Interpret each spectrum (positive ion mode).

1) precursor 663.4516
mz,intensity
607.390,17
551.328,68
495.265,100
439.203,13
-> Likely Tris(2,4-di-tert-butylphenyl)phosphate, CC(C)(C)c1ccc(OP(=O)(Oc2ccc(C(C)(C)C)cc2C(C)(C)C)Oc2ccc(C(C)(C)C)cc2C(C)(C)C)c(C(C)(C)C)c1 (C42H63O4P, [M+H]+). Likely class: Organic phosphoric acids and derivatives. (p = 0.80). Eluted at 85.6 min.
Ranked candidates for C42H63O4P [M+H]+: Tris(2,4-di-tert-butylphenyl)phosphate, CC(C)(C)c1ccc(OP(=O)(Oc2ccc(C(C)(C)C)cc2C(C)(C)C)Oc2ccc(C(C)(C)C)cc2C(C)(C)C)c(C(C)(C)C)c1 0.80; tris(3,5-ditert-butylphenyl) phosphate, CC(C)(C)c1cc(OP(=O)(Oc2cc(C(C)(C)C)cc(C(C)(C)C)c2)Oc2cc(C(C)(C)C)cc(C(C)(C)C)c2)cc(C(C)(C)C)c1 0.04; not listed 0.16
Assigned peaks: 439.203 = C26H32O4P+; 495.265 = C30H40O4P+; 551.328 = C34H48O4P+; 607.390 = C38H56O4P+ loss of C4H8

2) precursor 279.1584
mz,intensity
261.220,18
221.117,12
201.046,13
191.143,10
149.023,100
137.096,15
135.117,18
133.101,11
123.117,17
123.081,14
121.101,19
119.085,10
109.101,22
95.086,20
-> C16H23O4+; most likely C16H22O4 as [M+H]+. No structure assigned. (p = 1.00). Eluted at 85.6 min.
Ranked candidates for C16H22O4 [M+H]+: Dibutyl phthalate, CCCCOC(=O)c1ccccc1C(=O)OCCCC 0.15; Diisobutyl phthalate, CC(C)COC(=O)c1ccccc1C(=O)OCC(C)C 0.03; not listed 0.82
Assigned peaks: 95.086 = C7H11+; 109.101 = C8H13+; 119.085 = C9H11+; 121.101 = C9H13+; 123.081 = C8H11O+; 123.117 = C9H15+; 133.101 = C10H13+; 135.117 = C10H15+; 137.096 = C9H13O+; 149.023 = C8H5O3+; 191.143 = C13H19O+ loss of C3H4O3; 221.117 = C13H17O3+ loss of C3H6O

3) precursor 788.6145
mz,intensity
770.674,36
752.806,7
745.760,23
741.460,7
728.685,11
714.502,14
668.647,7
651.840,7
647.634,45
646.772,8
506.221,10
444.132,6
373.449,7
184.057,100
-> Best ion formula, uncertain: C44H87NO8P+. Eluted at 85.7 min.

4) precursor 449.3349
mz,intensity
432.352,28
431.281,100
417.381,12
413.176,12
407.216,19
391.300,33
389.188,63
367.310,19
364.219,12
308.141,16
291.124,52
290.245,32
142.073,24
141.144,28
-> Best ion formula, uncertain: C26H45N2O4+. This scan alone may not settle the call. Eluted at 85.8 min.

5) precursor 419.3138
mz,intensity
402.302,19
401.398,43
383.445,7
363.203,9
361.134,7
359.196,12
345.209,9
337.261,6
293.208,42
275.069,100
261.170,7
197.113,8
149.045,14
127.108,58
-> Best ion formula, uncertain: C26H43O4+. Much of the strong signal is not assigned to this ion. Eluted at 85.8 min.

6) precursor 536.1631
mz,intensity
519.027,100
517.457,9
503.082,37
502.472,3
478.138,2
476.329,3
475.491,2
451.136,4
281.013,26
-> Likely siloxane background ion. This scan alone may not settle the call. (p = 0.93). Eluted at 85.9 min.

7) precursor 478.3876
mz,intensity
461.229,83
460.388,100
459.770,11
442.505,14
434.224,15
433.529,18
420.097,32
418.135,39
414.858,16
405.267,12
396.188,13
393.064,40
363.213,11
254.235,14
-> Best ion formula, uncertain: C29H52NO4+. This scan alone may not settle the call. Much of the strong signal is not assigned to this ion. Eluted at 85.9 min.

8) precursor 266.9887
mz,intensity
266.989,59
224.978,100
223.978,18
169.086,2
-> Likely inorganic or metal-containing ion. (p = 0.80). Eluted at 85.9 min.

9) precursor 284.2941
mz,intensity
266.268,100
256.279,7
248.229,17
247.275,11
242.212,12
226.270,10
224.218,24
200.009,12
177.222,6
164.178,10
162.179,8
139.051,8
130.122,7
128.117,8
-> Best ion formula, uncertain: C18H38NO+. Much of the strong signal is not assigned to this ion. Eluted at 86.1 min.

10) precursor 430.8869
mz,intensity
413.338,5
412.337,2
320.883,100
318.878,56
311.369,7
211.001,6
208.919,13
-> Likely inorganic or metal-containing ion. This scan alone may not settle the call. (p = 0.78). Eluted at 86.1 min.

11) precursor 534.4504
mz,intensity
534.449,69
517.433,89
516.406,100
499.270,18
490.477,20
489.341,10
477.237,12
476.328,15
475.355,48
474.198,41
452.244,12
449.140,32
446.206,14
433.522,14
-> Best ion formula, uncertain: C33H60NO4+. This scan alone may not settle the call. Much of the strong signal is not assigned to this ion. Eluted at 86.1 min.

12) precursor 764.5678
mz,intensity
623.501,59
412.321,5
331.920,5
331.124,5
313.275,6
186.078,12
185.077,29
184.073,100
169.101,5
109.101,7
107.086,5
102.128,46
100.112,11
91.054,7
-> By mass alone: 109.101 C8H13+, 107.086 C8H11+, 102.128 C6H16N+, 100.112 C6H14N+, 91.054 C7H7+. No formula scored well. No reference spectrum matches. Eluted at 86.2 min.

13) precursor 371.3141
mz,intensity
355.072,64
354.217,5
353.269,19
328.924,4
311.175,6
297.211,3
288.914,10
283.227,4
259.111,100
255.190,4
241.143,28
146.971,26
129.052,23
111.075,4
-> The ion is C22H43O4+. This scan alone may not settle the call. Much of the strong signal is not assigned to this ion. Eluted at 86.2 min.

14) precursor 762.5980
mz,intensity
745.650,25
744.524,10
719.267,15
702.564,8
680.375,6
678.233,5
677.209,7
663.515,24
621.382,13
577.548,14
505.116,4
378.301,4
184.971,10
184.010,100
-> Best ion formula, uncertain: C42H85NO8P+. Eluted at 86.3 min.

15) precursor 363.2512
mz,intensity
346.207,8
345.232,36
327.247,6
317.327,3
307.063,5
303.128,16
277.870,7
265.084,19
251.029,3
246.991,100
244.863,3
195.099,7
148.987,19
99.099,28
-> Best ion formula, uncertain: C22H35O4+. This scan alone may not settle the call. Much of the strong signal is not assigned to this ion. Eluted at 86.3 min.

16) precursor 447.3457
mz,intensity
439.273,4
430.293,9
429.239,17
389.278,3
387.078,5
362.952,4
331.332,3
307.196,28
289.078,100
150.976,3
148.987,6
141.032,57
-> Best ion formula, uncertain: C28H47O4+. This scan alone may not settle the call. Much of the strong signal is not assigned to this ion. Eluted at 86.3 min.

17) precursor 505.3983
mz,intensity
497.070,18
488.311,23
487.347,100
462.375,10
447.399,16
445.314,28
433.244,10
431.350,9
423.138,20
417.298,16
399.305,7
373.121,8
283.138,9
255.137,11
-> Best ion formula, uncertain: C30H53N2O4+. This scan alone may not settle the call. Much of the strong signal is not assigned to this ion. Eluted at 86.3 min.

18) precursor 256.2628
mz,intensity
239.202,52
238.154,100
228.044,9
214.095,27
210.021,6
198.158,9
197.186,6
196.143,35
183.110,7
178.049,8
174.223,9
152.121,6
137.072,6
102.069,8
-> Best ion formula, uncertain: C16H34NO+. Much of the strong signal is not assigned to this ion. Eluted at 86.4 min.

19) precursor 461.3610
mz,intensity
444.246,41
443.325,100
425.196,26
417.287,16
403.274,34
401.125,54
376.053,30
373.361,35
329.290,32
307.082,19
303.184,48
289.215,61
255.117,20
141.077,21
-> Best ion formula, uncertain: C29H49O4+. Much of the strong signal is not assigned to this ion. Eluted at 86.4 min.

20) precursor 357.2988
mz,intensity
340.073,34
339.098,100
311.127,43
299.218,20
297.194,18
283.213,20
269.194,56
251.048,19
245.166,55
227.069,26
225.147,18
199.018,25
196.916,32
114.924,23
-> Best ion formula, uncertain: C21H41O4+. This scan alone may not settle the call. Much of the strong signal is not assigned to this ion. Eluted at 86.5 min.

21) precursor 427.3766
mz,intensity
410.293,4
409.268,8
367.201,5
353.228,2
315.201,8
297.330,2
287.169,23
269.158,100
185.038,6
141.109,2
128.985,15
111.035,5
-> The ion is C26H51O4+. This scan alone may not settle the call. Much of the strong signal is not assigned to this ion. Eluted at 86.5 min.

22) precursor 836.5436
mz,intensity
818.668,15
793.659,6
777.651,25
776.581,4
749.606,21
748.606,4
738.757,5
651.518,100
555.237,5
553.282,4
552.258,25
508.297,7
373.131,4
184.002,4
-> Best ion formula, uncertain: C46H79NO10P+. Likely class: Glycerophospholipids. This scan alone may not settle the call. (p = 0.70). Eluted at 86.5 min.
Assigned peaks: 555.237 = C27H40O10P+; 651.518 = C39H71O7+

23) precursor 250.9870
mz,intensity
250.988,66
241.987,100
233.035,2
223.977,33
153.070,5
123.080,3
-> Likely inorganic or metal-containing ion. (p = 0.80). Eluted at 86.5 min.

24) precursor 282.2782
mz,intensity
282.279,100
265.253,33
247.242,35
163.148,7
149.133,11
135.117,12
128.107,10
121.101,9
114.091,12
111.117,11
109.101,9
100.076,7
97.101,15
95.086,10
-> A weak lead: FA 18:1 amide, C18H35NO, [M+H]+. (p = 0.50). Eluted at 86.6 min.
Assigned peaks: 95.086 = C7H11+; 97.101 = C7H13+; 100.076 = C5H10NO+; 109.101 = C8H13+; 111.117 = C8H15+; 114.091 = C6H12NO+; 121.101 = C9H13+; 128.107 = C7H14NO+; 135.117 = C10H15+; 149.133 = C11H17+; 247.242 = C18H31+ loss of H2O + NH3; 265.253 = C18H33O+ loss of NH3; 282.279 = C18H36NO+ precursor

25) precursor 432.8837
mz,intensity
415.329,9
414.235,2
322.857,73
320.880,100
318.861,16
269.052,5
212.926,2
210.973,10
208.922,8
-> Likely inorganic or metal-containing ion. This scan alone may not settle the call. (p = 0.78). Eluted at 86.7 min.

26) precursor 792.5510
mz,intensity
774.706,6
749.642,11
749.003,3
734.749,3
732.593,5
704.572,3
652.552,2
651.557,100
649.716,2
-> The ion is C45H79NO8P+. This scan alone may not settle the call. Eluted at 86.7 min.

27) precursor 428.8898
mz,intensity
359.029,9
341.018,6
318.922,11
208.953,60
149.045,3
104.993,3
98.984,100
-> The ion is C9H16Cl6O4P+. Eluted at 86.7 min.

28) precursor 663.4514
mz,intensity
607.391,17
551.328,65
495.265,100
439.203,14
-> Likely Tris(2,4-di-tert-butylphenyl)phosphate, CC(C)(C)c1ccc(OP(=O)(Oc2ccc(C(C)(C)C)cc2C(C)(C)C)Oc2ccc(C(C)(C)C)cc2C(C)(C)C)c(C(C)(C)C)c1 (C42H63O4P, [M+H]+). Likely class: Organic phosphoric acids and derivatives. (p = 0.80). Eluted at 86.7 min.
Ranked candidates for C42H63O4P [M+H]+: Tris(2,4-di-tert-butylphenyl)phosphate, CC(C)(C)c1ccc(OP(=O)(Oc2ccc(C(C)(C)C)cc2C(C)(C)C)Oc2ccc(C(C)(C)C)cc2C(C)(C)C)c(C(C)(C)C)c1 0.80; tris(3,5-ditert-butylphenyl) phosphate, CC(C)(C)c1cc(OP(=O)(Oc2cc(C(C)(C)C)cc(C(C)(C)C)c2)Oc2cc(C(C)(C)C)cc(C(C)(C)C)c2)cc(C(C)(C)C)c1 0.04; not listed 0.16
Assigned peaks: 439.203 = C26H32O4P+; 495.265 = C30H40O4P+; 551.328 = C34H48O4P+; 607.391 = C38H56O4P+ loss of C4H8

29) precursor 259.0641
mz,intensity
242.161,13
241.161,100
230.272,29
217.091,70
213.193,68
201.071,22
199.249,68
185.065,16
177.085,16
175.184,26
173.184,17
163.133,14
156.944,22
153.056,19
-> Precursor loses C2H2O3 to 185.065. No formula scored well. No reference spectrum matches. Eluted at 86.8 min.

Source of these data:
Organism: Mus musculus
Mass spectrometer: LTQ Orbitrap Velos
Study design: Lipidomics of C57BL/6J mouse cortex after infection with wild-type West Nile virus, an E218A mutant, or mock inoculation with PBS. Samples were collected at 1, 2, 4 and 6 days after infection with 5 mice per group.
Preparation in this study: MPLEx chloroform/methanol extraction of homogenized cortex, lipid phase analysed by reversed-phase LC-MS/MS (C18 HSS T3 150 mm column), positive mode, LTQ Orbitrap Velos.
Material: brain cortex
Time: 6 days
Strain: C57BL/6J
Treatment: West Nile virus E218A mutant
Extract: MPLEx chloroform/methanol, lipid phase
Method: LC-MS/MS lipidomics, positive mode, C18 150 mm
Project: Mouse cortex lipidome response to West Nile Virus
